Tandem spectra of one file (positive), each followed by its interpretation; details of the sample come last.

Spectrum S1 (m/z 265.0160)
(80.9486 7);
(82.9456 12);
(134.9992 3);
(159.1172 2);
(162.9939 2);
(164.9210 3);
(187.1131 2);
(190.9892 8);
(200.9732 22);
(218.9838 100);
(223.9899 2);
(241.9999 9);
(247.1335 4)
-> Reads as metal adduct ion. (p = 0.66). Elutes at 0.7 min.

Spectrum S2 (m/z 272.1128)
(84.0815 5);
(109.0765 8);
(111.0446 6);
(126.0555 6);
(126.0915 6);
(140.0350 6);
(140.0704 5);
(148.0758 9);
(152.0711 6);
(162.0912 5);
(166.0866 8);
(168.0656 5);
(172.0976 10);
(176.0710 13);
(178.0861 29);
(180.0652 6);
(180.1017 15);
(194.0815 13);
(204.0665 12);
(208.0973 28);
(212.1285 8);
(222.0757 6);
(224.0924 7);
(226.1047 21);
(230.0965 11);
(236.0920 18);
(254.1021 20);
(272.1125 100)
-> Likely formula C12H17NO6 ([M+H]+, ion C12H18NO6+). (p = 0.85). Elutes at 1.2 min.
Peak assignments: m/z 84.0815 C5H10N+ | m/z 111.0446 C6H7O2+ | m/z 126.0555 C6H8NO2+ | m/z 126.0915 C7H12NO+ | m/z 140.0350 C6H6NO3+ | m/z 140.0704 C7H10NO2+ | m/z 148.0758 C9H10NO+ | m/z 152.0711 C8H10NO2+ | m/z 162.0912 C10H12NO+ | m/z 166.0866 C9H12NO2+ | m/z 168.0656 C8H10NO3+ | m/z 172.0976 C8H14NO3+ | m/z 176.0710 C10H10NO2+ | m/z 178.0861 C10H12NO2+ | m/z 180.0652 C9H10NO3+ | m/z 180.1017 C10H14NO2+ | m/z 194.0815 C10H12NO3+ | m/z 204.0665 C11H10NO3+ | m/z 208.0973 C11H14NO3+ | m/z 224.0924 C11H14NO4+ | m/z 236.0920 C12H14NO4+ | m/z 272.1125 precursor

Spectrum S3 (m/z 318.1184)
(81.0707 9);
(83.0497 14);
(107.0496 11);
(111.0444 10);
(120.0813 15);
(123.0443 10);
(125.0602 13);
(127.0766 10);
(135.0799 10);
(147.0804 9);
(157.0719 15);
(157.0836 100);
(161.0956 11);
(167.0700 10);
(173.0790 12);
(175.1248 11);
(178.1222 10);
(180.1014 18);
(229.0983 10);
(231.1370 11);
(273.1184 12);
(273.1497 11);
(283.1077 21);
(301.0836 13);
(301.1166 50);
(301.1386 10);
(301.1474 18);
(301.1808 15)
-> Small ions: 125.0602 C7H9O2+, 123.0443 C7H7O2+, 120.0813 C8H10N+, 111.0444 C6H7O2+, 107.0496 C7H7O+, 83.0497 C5H7O+. Formula: undetermined. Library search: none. Elutes at 2.1 min.

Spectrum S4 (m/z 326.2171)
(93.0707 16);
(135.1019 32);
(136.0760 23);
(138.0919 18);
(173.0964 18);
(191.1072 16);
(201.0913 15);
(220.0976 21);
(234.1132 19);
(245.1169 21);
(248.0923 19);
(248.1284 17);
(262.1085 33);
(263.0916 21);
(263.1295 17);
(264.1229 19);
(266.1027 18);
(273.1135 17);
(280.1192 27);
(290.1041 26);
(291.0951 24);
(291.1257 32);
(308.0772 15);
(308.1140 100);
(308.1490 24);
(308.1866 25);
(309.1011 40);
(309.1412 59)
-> The ion is C14H32NO7+. Another ion of the same compound would help confirm this. Elutes at 3.3 min.

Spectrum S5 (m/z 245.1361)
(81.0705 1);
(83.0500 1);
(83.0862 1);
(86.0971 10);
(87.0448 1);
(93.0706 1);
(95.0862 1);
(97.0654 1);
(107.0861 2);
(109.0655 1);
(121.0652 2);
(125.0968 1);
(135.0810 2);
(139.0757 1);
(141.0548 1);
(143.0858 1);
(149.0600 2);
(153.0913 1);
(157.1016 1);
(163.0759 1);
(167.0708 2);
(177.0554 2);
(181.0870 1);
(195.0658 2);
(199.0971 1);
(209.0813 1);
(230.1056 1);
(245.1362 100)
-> Small ions: 157.1016 C12H13+, 143.0858 C11H11+, 107.0861 C8H11+, 95.0862 C7H11+, 93.0706 C7H9+, 86.0971 C5H12N+, 83.0862 C6H11+, 81.0705 C6H9+. Formula: undetermined. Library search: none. Elutes at 3.5 min.

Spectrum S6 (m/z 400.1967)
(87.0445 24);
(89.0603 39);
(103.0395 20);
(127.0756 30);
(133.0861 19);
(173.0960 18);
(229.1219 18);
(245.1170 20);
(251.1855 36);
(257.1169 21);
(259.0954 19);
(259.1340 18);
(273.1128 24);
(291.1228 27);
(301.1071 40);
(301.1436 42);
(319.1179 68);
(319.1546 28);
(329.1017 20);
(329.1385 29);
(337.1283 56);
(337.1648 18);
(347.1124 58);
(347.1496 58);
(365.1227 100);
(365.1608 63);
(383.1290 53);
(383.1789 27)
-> Likely formula C19H26O8 ([M+NH4]+, ion C19H30NO8+). (p = 0.98). Elutes at 4.6 min.
Peak assignments: m/z 87.0445 C4H7O2+ | m/z 89.0603 C4H9O2+ | m/z 103.0395 C4H7O3+ | m/z 127.0756 C7H11O2+ | m/z 133.0861 C6H13O3+ | m/z 173.0960 C12H13O+ | m/z 259.1340 C16H19O3+ | m/z 273.1128 C16H17O4+ | m/z 291.1228 C16H19O5+ | m/z 301.1071 C17H17O5+ | m/z 301.1436 C18H21O4+ | m/z 319.1179 C17H19O6+ | m/z 319.1546 C18H23O5+ | m/z 329.1385 C19H21O5+ | m/z 337.1283 C17H21O7+ | m/z 337.1648 C18H25O6+ | m/z 347.1496 C19H23O6+ | m/z 365.1608 C19H25O7+

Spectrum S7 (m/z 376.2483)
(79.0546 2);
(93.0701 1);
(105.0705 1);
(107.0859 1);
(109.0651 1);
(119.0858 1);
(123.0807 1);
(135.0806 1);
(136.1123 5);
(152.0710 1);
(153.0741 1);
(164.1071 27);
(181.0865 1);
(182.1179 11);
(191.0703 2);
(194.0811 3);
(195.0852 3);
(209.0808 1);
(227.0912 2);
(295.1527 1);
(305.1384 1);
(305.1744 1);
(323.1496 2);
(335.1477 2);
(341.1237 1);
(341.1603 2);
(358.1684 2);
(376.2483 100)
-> Likely formula C22H33NO4 ([M+H]+, ion C22H34NO4+). (p = 0.71). Elutes at 5.4 min.
Peak assignments: m/z 79.0546 C6H7+ | m/z 93.0701 C7H9+ | m/z 105.0705 C8H9+ | m/z 107.0859 C8H11+ | m/z 119.0858 C9H11+ | m/z 123.0807 C8H11O+ | m/z 135.0806 C9H11O+ | m/z 136.1123 C9H14N+ | m/z 152.0710 C8H10NO2+ | m/z 164.1071 C10H14NO+ | m/z 181.0865 C10H13O3+ | m/z 182.1179 C10H16NO2+ | m/z 191.0703 C11H11O3+ | m/z 194.0811 C10H12NO3+ | m/z 376.2483 precursor

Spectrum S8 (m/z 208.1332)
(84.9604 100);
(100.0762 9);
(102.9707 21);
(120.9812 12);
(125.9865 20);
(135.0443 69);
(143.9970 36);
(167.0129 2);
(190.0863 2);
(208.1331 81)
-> The ion is C12H18NO2+. Some main peaks are unassigned, so the spectrum may be mixed. Elutes at 6.7 min.

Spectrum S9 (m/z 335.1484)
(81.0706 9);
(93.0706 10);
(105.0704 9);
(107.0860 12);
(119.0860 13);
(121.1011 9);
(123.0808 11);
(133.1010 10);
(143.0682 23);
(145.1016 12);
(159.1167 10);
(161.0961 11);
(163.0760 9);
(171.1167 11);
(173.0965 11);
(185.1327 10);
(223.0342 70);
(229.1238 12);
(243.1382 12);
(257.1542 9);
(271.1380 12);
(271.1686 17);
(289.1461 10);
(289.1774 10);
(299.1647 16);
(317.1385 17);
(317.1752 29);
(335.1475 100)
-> Neutral losses: H2O to 317.1385, C6H10O5 to 173.0965, C6H8O6 to 159.1167. Small ions: 161.0961 C11H13O+, 145.1016 C11H13+, 123.0808 C8H11O+, 121.1011 C9H13+, 119.0860 C9H11+, 107.0860 C8H11+, 105.0704 C8H9+, 93.0706 C7H9+, 81.0706 C6H9+. Formula: undetermined. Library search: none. Elutes at 6.8 min.

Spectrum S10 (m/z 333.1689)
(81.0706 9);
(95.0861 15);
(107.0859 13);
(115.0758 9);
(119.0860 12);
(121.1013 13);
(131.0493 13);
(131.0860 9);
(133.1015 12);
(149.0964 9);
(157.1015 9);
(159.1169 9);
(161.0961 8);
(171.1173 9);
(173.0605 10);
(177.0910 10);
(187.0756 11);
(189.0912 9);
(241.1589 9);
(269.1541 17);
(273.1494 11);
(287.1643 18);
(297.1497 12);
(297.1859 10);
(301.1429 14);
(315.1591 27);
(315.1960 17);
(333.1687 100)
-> Tentative composition C19H25O5+. (p = 0.84). Elutes at 7.3 min.
Peak assignments: m/z 81.0706 C6H9+ | m/z 95.0861 C7H11+ | m/z 107.0859 C8H11+ | m/z 115.0758 C6H11O2+ | m/z 119.0860 C9H11+ | m/z 121.1013 C9H13+ | m/z 131.0493 C9H7O+ | m/z 131.0860 C10H11+ | m/z 133.1015 C10H13+ | m/z 149.0964 C10H13O+ | m/z 157.1015 C12H13+ | m/z 159.1169 C12H15+ | m/z 161.0961 C11H13O+ | m/z 171.1173 C13H15+ | m/z 173.0605 C11H9O2+ | m/z 177.0910 C11H13O2+ | m/z 187.0756 C12H11O2+ | m/z 189.0912 C12H13O2+ | m/z 241.1589 C17H21O+ | m/z 269.1541 C18H21O2+ | m/z 273.1494 C17H21O3+ | m/z 287.1643 C18H23O3+ | m/z 297.1497 C19H21O3+ | m/z 315.1591 C19H23O4+ | m/z 333.1687 precursor

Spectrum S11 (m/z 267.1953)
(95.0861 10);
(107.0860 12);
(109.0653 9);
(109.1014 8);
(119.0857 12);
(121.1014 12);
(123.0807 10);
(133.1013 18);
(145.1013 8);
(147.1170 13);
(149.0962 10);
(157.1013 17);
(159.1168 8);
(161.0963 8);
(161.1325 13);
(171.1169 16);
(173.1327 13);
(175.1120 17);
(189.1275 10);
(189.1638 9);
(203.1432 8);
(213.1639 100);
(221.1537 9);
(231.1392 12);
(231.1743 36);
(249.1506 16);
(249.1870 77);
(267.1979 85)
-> Neutral losses: 2 H2O to 231.1743, 3 H2O to 213.1639. Small ions: 161.1325 C12H17+, 149.0962 C10H13O+, 147.1170 C11H15+, 133.1013 C10H13+, 123.0807 C8H11O+, 121.1014 C9H13+, 119.0857 C9H11+, 109.1014 C8H13+, 109.0653 C7H9O+, 107.0860 C8H11+, 95.0861 C7H11+. Formula: undetermined. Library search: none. Elutes at 7.4 min.

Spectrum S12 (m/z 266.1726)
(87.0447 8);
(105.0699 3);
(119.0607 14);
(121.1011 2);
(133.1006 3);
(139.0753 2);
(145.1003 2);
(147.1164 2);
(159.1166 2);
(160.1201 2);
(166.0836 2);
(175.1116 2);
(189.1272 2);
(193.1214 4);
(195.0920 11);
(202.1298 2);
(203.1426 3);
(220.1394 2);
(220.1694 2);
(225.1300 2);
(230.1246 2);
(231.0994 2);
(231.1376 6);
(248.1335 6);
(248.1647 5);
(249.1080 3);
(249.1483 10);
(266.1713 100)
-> Small ions: 87.0447 C4H7O2+. Formula: undetermined. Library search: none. Elutes at 7.5 min.

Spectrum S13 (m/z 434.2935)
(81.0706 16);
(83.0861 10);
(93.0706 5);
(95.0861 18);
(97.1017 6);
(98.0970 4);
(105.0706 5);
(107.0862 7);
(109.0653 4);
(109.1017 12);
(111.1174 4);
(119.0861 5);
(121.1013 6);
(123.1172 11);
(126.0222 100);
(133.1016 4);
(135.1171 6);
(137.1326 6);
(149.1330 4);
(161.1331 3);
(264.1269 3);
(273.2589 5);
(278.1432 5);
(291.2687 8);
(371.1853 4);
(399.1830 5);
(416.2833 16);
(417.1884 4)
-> A weak lead: FA 20:1;O amide of taurine, C22H43NO5S, [M+H]+. (p = 0.77). Elutes at 7.5 min.
Peak assignments: m/z 81.0706 C6H9+ | m/z 83.0861 C6H11+ | m/z 93.0706 C7H9+ | m/z 95.0861 C7H11+ | m/z 97.1017 C7H13+ | m/z 105.0706 C8H9+ | m/z 107.0862 C8H11+ | m/z 109.1017 C8H13+ | m/z 119.0861 C9H11+ | m/z 121.1013 C9H13+ | m/z 123.1172 C9H15+ | m/z 126.0222 C2H8NO3S+ | m/z 135.1171 C10H15+ | m/z 137.1326 C10H17+ | m/z 149.1330 C11H17+ | m/z 273.2589 C20H33+ | m/z 278.1432 C12H24NO4S+ | m/z 291.2687 C20H35O+ | m/z 416.2833 C22H42NO4S+

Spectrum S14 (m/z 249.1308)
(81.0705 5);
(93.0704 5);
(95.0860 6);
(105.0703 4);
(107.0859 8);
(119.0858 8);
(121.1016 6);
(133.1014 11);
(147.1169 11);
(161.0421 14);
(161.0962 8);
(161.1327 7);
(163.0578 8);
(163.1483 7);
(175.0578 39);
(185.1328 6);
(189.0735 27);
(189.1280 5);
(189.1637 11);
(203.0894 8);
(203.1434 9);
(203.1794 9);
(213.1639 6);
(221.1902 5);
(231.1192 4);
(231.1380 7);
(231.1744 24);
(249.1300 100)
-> Neutral losses: C2H6O to 203.0894. Small ions: 163.1483 C12H19+, 161.1327 C12H17+, 161.0962 C11H13O+, 147.1169 C11H15+, 133.1014 C10H13+, 121.1016 C9H13+, 119.0858 C9H11+, 107.0859 C8H11+, 105.0703 C8H9+, 95.0860 C7H11+, 93.0704 C7H9+, 81.0705 C6H9+. Formula: undetermined. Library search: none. Elutes at 9.0 min.

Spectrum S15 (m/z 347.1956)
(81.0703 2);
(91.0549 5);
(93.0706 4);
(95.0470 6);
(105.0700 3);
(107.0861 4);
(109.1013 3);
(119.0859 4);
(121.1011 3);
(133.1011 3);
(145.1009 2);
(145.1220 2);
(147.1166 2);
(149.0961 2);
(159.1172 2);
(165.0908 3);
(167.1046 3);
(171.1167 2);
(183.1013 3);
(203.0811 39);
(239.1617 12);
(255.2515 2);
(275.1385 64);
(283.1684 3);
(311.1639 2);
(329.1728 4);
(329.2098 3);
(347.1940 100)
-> Small ions: 119.0859 C9H11+, 107.0861 C8H11+, 93.0706 C7H9+, 91.0549 C7H7+. Formula candidates: C15H33NaO5P+ (82% of fragment height). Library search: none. Elutes at 9.1 min.

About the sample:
Source given for the study: environmental samples
Acquired on: Q Exactive
Preparation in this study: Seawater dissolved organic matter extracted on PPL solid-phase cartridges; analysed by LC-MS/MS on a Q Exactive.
Extract: PPL solid phase extraction
Material: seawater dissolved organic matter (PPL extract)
Setting: coastal survey (SMART)
Data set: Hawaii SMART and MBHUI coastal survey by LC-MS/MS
Tags: DOM, Hawaii, Non-targeted LC-MS/MS
MassIVE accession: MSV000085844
